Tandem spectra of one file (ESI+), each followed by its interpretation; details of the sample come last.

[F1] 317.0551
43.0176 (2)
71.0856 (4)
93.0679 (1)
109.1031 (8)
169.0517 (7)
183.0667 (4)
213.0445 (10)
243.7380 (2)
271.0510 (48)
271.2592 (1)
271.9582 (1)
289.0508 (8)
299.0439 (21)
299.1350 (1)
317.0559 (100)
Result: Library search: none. Tentative formulas, best first: C12H15Cl2N4O2+ (score 0.17, explains 77%). Neutral losses: H2O to 299.0439, CH2O2 to 271.0510. Small ions: 71.0856 C5H11+. Eluted at 1974 s.

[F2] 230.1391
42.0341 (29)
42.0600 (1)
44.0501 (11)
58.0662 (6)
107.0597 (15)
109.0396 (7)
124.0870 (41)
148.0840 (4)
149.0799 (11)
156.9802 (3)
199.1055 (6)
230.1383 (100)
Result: Tentative composition C12H16N5+. Eluted at 1978 s.
Peaks: 42.0341 = C2H4N+ | 44.0501 = C2H6N+ | 107.0597 = C6H7N2+ | 124.0870 = C6H10N3+ | 230.1383 = C12H16N5+ (precursor)

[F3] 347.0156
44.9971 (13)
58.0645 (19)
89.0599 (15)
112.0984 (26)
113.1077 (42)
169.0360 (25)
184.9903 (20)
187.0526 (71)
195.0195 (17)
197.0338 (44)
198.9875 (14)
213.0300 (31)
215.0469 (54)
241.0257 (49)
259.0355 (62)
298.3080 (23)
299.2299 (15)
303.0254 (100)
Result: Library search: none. No formula scored well. Neutral losses: CO2 to 303.0254. Small ions: 113.1077 C6H13N2+, 89.0599 C4H9O2+, 58.0645 C3H8N+. Commonly read as 89.0599 (polyethylene glycol unit), though other structures fit. Eluted at 1978 s.

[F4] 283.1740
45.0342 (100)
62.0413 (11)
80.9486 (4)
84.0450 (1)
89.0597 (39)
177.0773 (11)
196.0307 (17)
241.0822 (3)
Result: [M+H]+ of C12H26O7; best candidate, uncertain: Hexaethylene glycol, OCCOCCOCCOCCOCCOCCO. Eluted at 1983 s.
Chance of each structure for C12H26O7 [M+H]+: Hexaethylene glycol, OCCOCCOCCOCCOCCOCCO, p=56% | not listed, p=44%
Peaks: 45.0342 = C2H5O+ | 89.0597 = C4H9O2+

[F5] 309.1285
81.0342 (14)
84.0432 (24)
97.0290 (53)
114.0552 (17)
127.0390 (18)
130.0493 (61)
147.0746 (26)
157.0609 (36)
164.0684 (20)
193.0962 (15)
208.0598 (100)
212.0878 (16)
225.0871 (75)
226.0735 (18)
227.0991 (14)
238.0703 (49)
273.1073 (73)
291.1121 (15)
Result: Tentatively NC(=O)CCC(NCC(=O)C(O)C(O)C(O)CO)C(=O)O or a related isomer (C11H20N2O8, [M+H]+). Likely class: Carboxylic acids and derivatives. Eluted at 1984 s.
Chance of each structure for C11H20N2O8 [M+H]+: NC(=O)CCC(NCC(=O)C(O)C(O)C(O)CO)C(=O)O, p=35% | NC(=O)CCC(NC(C=O)C(O)C(O)C(O)CO)C(=O)O (in silico), p=3% | not listed, p=62%
Peaks: 81.0342 = C5H5O+ | 97.0290 = C5H5O2+ | 114.0552 = C5H8NO2+ | 127.0390 = C6H7O3+ | 130.0493 = C5H8NO3+ | 157.0609 = C6H9N2O3+ | 193.0962 = C10H13N2O2+ | 208.0598 = C10H10NO4+ | 225.0871 = C10H13N2O4+ | 238.0703 = C11H12NO5+ | 273.1073 = C11H17N2O6+

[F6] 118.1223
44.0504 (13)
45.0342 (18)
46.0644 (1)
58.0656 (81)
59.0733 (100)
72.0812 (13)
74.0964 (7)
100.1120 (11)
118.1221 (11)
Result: Likely N,N-Diethylethanolamine, CCN(CC)CCO (C6H15NO, [M+H]+). Likely class: Organonitrogen compounds. Eluted at 1984 s.
Chance of each structure for C6H15NO [M+H]+: N,N-Diethylethanolamine, CCN(CC)CCO, p=80% | not listed, p=20%
Peaks: 45.0342 = C2H5O+ | 58.0656 = C3H8N+ | 72.0812 = C4H10N+ | 74.0964 = C4H12N+ | 100.1120 = C6H14N+ | 118.1221 = C6H16NO+ (precursor)

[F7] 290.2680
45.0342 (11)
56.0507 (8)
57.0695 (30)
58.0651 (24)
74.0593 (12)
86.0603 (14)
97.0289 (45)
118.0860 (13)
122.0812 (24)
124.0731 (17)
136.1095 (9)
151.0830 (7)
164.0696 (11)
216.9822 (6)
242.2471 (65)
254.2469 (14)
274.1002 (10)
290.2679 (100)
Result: Tentative composition C16H36NO3+. Eluted at 1989 s.
Chance of each structure: 16-hydroxypalmitic acid, O=C(O)CCCCCCCCCCCCCCCO as [M+NH4]+, p=26% | N,N-bis(2-hydroxyethyl)dodecan-1-amine oxide, CCCCCCCCCCCC[N+]([O-])(CCO)CCO as [M+H]+, p=9% | hydroxyhexadecanoate, CCCCCCCCCCCCCCC(O)C(=O)O as [M+NH4]+, p=5% | not listed, p=60%
Peaks: 45.0342 = C2H5O+ | 57.0695 = C4H9+ | 58.0651 = C3H8N+ | 74.0593 = C3H8NO+ | 86.0603 = C4H8NO+ | 118.0860 = C5H12NO2+ | 122.0812 = C4H12NO3+ | 242.2471 = C15H32NO+ | 254.2469 = C16H32NO+ | 290.2679 = C16H36NO3+ (precursor)

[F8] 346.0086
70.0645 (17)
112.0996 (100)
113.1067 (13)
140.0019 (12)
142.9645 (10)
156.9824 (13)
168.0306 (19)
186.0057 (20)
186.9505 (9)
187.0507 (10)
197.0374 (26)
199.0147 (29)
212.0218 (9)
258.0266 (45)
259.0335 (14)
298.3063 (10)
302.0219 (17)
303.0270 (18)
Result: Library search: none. No formula scored well. Small ions: 113.1067 C6H13N2+, 70.0645 C4H8N+. Commonly read as 70.0645 (proline immonium), though other structures fit. Eluted at 1996 s.

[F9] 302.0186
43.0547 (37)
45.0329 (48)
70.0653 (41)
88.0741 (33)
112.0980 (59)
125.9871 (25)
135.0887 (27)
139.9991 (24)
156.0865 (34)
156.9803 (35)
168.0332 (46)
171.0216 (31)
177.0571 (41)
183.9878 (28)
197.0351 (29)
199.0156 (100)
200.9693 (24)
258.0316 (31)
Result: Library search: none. No formula scored well. Neutral losses: C6H8O6 to 125.9871. Small ions: 70.0653 C4H8N+, 45.0329 C2H5O+, 43.0547 C3H7+. Commonly read as 70.0653 (proline immonium), though other structures fit. Eluted at 2001 s.

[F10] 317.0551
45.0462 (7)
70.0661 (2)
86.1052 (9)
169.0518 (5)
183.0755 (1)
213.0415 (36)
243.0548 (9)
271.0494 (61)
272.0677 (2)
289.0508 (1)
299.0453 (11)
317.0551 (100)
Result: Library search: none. Tentative formulas, best first: C10H13N4O6S+ (score 0.18, explains 72%). Neutral losses: H2O to 299.0453, CH2O2 to 271.0494, C2H2O3 to 243.0548. Eluted at 2006 s.

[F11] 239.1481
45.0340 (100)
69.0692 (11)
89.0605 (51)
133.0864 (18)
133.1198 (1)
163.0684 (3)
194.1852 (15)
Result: [M+H]+ of C10H22O6; best candidate, uncertain: pentaethylene glycol, OCCOCCOCCOCCOCCO. Likely class: Organooxygen compounds. Eluted at 2011 s.
Chance of each structure for C10H22O6 [M+H]+: pentaethylene glycol, OCCOCCOCCOCCOCCO, p=65% | not listed, p=35%
Peaks: 45.0340 = C2H5O+ | 69.0692 = C5H9+ | 89.0605 = C4H9O2+ | 133.0864 = C6H13O3+

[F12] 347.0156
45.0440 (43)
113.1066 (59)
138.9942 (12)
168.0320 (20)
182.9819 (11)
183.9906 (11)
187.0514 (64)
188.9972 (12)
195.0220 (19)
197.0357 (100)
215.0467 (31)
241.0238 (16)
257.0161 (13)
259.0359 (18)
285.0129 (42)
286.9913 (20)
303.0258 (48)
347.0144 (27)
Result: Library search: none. No formula scored well. Neutral losses: CO2 to 303.0258. Small ions: 113.1066 C6H13N2+. Eluted at 2013 s.

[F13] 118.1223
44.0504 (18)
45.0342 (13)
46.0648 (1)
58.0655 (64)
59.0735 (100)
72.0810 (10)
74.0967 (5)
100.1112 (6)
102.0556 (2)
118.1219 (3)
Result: Likely N,N-Diethylethanolamine, CCN(CC)CCO (C6H15NO, [M+H]+). Likely class: Organonitrogen compounds. Eluted at 2017 s.
Chance of each structure for C6H15NO [M+H]+: N,N-Diethylethanolamine, CCN(CC)CCO, p=80% | not listed, p=20%
Peaks: 45.0342 = C2H5O+ | 58.0655 = C3H8N+ | 72.0810 = C4H10N+ | 74.0967 = C4H12N+ | 100.1112 = C6H14N+ | 118.1219 = C6H16NO+ (precursor)

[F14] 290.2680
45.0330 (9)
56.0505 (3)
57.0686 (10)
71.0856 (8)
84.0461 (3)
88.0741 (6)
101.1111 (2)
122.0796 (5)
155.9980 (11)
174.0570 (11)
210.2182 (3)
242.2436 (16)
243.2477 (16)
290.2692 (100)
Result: Ion formula C16H36NO3+; adduct and structure open. A better scan would help confirm this. Eluted at 2022 s.

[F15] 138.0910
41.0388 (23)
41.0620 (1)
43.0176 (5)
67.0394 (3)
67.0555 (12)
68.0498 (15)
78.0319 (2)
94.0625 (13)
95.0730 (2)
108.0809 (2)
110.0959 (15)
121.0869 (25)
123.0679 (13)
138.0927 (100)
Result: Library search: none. No formula scored well. Neutral losses: CO to 110.0959. Small ions: 110.0959 C7H12N+, 108.0809 C7H10N+, 68.0498 C4H6N+, 43.0176 C2H3O+, 41.0388 C3H5+. Eluted at 2037 s.

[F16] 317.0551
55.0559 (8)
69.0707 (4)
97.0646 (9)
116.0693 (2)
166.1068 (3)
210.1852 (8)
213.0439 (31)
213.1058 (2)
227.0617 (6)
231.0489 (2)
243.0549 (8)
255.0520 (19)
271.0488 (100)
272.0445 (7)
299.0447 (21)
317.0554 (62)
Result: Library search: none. Tentative formulas, best first: C10H13N4O6S+ (score 0.16, explains 77%). Neutral losses: H2O to 299.0447, CH2O2 to 271.0488. Eluted at 2040 s.

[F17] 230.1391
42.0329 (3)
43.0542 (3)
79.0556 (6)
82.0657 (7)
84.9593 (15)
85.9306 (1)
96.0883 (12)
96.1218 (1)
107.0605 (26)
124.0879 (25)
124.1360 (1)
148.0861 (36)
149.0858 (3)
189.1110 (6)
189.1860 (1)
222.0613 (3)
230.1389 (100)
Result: Tentative composition C12H16N5+. This spectrum alone may not be enough to confirm it. Eluted at 2041 s.
Peaks: 42.0329 = C2H4N+ | 43.0542 = C3H7+ | 82.0657 = C5H8N+ | 107.0605 = C6H7N2+ | 148.0861 = C8H10N3+ | 230.1389 = C12H16N5+ (precursor)

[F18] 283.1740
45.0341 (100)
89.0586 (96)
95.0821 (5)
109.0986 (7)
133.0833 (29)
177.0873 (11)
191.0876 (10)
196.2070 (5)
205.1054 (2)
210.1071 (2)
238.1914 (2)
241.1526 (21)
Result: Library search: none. Tentative formulas, best first: C12H27O7+ (score 0.43, explains 45%). Small ions: 89.0586 C4H9O2+, 45.0341 C2H5O+. Commonly read as 89.0586 (polyethylene glycol unit), though other structures fit. Eluted at 2049 s.

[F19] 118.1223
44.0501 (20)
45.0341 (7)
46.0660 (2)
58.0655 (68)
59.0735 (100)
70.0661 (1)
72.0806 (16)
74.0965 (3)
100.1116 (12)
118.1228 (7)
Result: Likely N,N-Diethylethanolamine, CCN(CC)CCO (C6H15NO, [M+H]+). Likely class: Organonitrogen compounds. Eluted at 2049 s.
Chance of each structure for C6H15NO [M+H]+: N,N-Diethylethanolamine, CCN(CC)CCO, p=80% | not listed, p=20%
Peaks: 44.0501 = C2H6N+ | 45.0341 = C2H5O+ | 58.0655 = C3H8N+ | 72.0806 = C4H10N+ | 100.1116 = C6H14N+ | 118.1228 = C6H16NO+ (precursor)

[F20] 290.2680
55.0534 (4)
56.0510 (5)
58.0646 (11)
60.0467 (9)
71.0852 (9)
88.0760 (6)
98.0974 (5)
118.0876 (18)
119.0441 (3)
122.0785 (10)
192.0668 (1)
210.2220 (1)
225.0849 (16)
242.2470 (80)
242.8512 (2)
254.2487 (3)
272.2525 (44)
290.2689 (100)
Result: Likely formula C16H35NO3 ([M+H]+, ion C16H36NO3+). Eluted at 2053 s.
Peaks: 55.0534 = C4H7+ | 58.0646 = C3H8N+ | 71.0852 = C5H11+ | 88.0760 = C4H10NO+ | 242.2470 = C15H32NO+ | 290.2689 = C16H36NO3+ (precursor)

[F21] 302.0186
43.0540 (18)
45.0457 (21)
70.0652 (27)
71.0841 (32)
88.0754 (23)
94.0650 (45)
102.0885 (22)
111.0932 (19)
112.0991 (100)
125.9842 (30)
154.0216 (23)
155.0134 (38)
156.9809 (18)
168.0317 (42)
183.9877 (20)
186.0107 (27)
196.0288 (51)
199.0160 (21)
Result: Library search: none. No formula scored well. Small ions: 94.0650 C6H8N+, 88.0754 C4H10NO+, 70.0652 C4H8N+, 43.0540 C3H7+. Commonly read as 70.0652 (proline immonium), though other structures fit. Eluted at 2060 s.

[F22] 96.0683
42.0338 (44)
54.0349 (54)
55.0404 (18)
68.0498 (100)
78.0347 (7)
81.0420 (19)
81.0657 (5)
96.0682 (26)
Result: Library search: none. No formula scored well. Small ions: 68.0498 C4H6N+, 42.0338 C2H4N+. Eluted at 2072 s.

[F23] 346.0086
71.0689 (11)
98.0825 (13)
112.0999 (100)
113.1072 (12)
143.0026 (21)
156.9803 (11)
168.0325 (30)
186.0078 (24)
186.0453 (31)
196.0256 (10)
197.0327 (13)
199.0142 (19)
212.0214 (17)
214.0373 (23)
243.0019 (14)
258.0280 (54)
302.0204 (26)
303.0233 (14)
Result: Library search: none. No formula scored well. Neutral losses: CO2 to 302.0204. Small ions: 113.1072 C6H13N2+. Eluted at 2073 s.

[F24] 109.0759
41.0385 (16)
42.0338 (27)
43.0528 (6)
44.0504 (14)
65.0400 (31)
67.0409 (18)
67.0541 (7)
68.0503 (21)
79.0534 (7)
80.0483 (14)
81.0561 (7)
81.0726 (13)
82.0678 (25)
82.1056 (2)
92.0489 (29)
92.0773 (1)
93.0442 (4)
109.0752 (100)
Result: Ion formula C6H9N2+; adduct and structure open. Eluted at 2078 s.
Peaks: 41.0385 = C3H5+ | 42.0338 = C2H4N+ | 44.0504 = C2H6N+ | 67.0541 = C5H7+ | 68.0503 = C4H6N+ | 92.0489 = C6H6N+ | 93.0442 = C5H5N2+ | 109.0752 = C6H9N2+ (precursor)

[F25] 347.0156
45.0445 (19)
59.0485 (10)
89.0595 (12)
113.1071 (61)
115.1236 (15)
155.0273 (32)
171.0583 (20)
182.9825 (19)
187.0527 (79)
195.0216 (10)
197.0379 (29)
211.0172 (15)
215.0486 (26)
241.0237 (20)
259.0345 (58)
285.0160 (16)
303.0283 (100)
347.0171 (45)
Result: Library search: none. Tentative formulas, best first: C9H14N2NaO7P2+ (score 0.08, explains 83%). Small ions: 115.1236 C6H15N2+, 113.1071 C6H13N2+, 89.0595 C4H9O2+, 59.0485 C3H7O+. Eluted at 2082 s.

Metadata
Sample origin: Homo sapiens
MS platform: 6545 Q-TOF LC/MS
Dataset: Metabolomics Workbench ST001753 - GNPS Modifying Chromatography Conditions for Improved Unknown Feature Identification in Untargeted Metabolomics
Keywords: GNPS
Accession: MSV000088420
